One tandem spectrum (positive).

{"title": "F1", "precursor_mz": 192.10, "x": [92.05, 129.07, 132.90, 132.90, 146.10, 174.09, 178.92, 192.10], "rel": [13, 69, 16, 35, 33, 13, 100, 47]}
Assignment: Likely inorganic or metal-containing ion. This scan alone may not settle the call. Retention 733 s.

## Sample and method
Mass spectrometer: ABI Sciex 5600 TripleTOF
Preparation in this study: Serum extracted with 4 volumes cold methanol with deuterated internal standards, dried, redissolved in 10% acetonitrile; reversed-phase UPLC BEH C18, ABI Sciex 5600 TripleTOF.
Run type: standard
This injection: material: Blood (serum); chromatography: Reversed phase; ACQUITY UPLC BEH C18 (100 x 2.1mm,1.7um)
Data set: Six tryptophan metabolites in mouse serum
